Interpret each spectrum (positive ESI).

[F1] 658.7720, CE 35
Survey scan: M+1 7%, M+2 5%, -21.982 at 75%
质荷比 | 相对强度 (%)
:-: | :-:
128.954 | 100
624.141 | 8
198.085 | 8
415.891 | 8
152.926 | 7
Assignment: Likely inorganic or metal-containing ion. tR 1491 s.

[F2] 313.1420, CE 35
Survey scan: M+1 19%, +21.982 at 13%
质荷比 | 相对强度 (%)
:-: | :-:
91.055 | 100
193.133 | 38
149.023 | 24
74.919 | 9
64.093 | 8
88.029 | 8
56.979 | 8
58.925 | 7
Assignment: Tentatively Benzyl butyl phthalate, CCCCOC(=O)c1ccccc1C(=O)OCc1ccccc1 or a related isomer (C19H20O4, [M+H]+). A better scan would help confirm this. tR 1481 s.
Fragment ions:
- 91.055 C7H7+
- 149.023 C8H5O3+
Candidates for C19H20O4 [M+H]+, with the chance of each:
- Benzyl butyl phthalate, CCCCOC(=O)c1ccccc1C(=O)OCc1ccccc1, p=0.69
- 1-O-benzyl 2-O-(2-methylpropyl) benzene-1,2-dicarboxylate, CC(C)COC(=O)c1ccccc1C(=O)OCc1ccccc1, p=0.03
- none of these, p=0.28

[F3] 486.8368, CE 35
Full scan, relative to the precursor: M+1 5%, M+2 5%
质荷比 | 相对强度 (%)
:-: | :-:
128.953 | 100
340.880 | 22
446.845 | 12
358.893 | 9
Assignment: Likely inorganic or metal-containing ion. tR 1470 s.

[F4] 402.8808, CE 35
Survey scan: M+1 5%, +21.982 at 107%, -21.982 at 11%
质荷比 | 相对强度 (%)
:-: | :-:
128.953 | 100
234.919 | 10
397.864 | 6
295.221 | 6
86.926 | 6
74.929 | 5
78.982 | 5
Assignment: Likely inorganic or metal-containing ion. tR 1456 s.

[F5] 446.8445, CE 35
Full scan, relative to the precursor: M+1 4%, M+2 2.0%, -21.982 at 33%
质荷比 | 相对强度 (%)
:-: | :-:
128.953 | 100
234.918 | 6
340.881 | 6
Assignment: Likely inorganic or metal-containing ion. tR 1470 s.

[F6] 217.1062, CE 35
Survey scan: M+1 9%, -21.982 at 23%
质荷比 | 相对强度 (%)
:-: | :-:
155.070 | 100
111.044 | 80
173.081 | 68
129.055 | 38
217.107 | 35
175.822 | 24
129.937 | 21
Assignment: Tentatively Lactone G (AA-DEG), O=C1CCCCC(=O)OCCOCCO1 (C10H16O5, [M+H]+). A better scan would help confirm this. tR 1491 s.
Fragment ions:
- 111.044 C6H7O2+
- 129.055 C6H9O3+ (loss of C4H8O2)
- 155.070 C8H11O3+ (loss of C2H6O2)
- 173.081 C8H13O4+ (loss of C2H4O)
- 217.107 C10H17O5+ precursor
Candidates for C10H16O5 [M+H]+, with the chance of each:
- Lactone G (AA-DEG), O=C1CCCCC(=O)OCCOCCO1, p=0.58
- none of these, p=0.42

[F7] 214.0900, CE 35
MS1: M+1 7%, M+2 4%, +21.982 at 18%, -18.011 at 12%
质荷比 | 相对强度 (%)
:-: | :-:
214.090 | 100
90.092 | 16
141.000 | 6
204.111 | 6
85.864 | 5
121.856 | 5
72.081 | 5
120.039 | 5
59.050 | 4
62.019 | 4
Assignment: Tentative composition C7H18NO4S+. What was isolated is the M+2 isotope of that ion. tR 1478 s.

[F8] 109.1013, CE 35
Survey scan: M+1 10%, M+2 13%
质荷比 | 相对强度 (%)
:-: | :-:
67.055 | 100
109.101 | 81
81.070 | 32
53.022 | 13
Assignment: Composition C8H13+; not identified further. A better scan would help confirm this. tR 1446 s.
Fragment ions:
- 67.055 C5H7+ (loss of C3H6)
- 81.070 C6H9+ (loss of C2H4)
- 109.101 C8H13+ precursor

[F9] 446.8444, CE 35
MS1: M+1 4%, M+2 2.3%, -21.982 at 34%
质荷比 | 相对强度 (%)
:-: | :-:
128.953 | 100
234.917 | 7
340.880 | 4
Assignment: Likely inorganic or metal-containing ion. tR 1494 s.

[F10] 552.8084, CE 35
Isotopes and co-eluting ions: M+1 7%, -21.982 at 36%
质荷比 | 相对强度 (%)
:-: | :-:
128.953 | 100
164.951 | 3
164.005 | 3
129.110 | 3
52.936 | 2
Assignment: Likely inorganic or metal-containing ion. tR 1459 s.

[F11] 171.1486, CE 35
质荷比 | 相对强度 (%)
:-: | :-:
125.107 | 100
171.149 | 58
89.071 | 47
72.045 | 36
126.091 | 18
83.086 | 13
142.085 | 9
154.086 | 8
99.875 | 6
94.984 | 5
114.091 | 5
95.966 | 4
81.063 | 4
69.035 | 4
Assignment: Likely formula C9H18N2O ([M+H]+, ion C9H19N2O+). The spectrum may be mixed. tR 1449 s.
Fragment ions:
- 72.045 C3H6NO+ (loss of C6H13N)
- 83.086 C6H11+ (loss of C3H8N2O)
- 89.071 C3H9N2O+ (loss of C6H10)
- 114.091 C6H12NO+ (loss of C3H7N)
- 125.107 C7H13N2+ (loss of C2H6O)
- 126.091 C7H12NO+ (loss of C2H7N)
- 171.149 C9H19N2O+ precursor

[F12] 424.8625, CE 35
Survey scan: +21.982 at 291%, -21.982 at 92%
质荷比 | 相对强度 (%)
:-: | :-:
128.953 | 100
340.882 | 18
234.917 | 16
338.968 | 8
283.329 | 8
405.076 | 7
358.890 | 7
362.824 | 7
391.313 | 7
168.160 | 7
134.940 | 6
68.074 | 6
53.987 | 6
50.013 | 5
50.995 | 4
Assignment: Likely inorganic or metal-containing ion. tR 1495 s.

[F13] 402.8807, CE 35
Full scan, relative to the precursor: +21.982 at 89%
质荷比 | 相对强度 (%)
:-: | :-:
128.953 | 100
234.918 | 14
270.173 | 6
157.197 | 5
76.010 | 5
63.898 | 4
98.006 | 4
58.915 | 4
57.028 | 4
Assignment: Likely inorganic or metal-containing ion. tR 1488 s.

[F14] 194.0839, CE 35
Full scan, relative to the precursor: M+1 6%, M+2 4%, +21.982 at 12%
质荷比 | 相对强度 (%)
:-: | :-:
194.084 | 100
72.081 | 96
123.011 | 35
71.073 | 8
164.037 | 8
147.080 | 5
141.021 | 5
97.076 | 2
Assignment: Tentative composition C7H16NO3S+. tR 1453 s.
Fragment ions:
- 72.081 C4H10N+
- 123.011 C3H7O3S+ (loss of C4H9N)
- 164.037 C5H10NO3S+ (loss of C2H6)
- 194.084 C7H16NO3S+ precursor

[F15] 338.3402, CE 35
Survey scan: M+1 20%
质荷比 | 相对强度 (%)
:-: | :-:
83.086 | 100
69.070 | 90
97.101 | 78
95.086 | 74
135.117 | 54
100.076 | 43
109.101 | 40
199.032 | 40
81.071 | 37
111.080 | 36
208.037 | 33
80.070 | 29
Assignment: Likely formula C22H43NO ([M+H]+, ion C22H44NO+). tR 1460 s.
Fragment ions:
- 69.070 C5H9+
- 81.071 C6H9+
- 83.086 C6H11+
- 95.086 C7H11+
- 97.101 C7H13+
- 100.076 C5H10NO+
- 109.101 C8H13+
- 111.080 C7H11O+
- 135.117 C10H15+

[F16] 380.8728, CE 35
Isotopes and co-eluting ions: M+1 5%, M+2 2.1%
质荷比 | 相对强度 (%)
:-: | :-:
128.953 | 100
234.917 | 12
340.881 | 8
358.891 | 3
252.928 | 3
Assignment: Likely inorganic or metal-containing ion. tR 1467 s.

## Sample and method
Organism or sample type: Mus musculus
Mass spectrometer: Thermo Q Exactive Orbitrap
Study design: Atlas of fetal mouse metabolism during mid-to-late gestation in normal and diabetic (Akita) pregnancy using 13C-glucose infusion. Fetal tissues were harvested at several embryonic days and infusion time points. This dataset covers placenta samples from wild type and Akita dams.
Genotype: Akita (diabetic dam)
Method: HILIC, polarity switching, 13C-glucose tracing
Material: placenta
Sample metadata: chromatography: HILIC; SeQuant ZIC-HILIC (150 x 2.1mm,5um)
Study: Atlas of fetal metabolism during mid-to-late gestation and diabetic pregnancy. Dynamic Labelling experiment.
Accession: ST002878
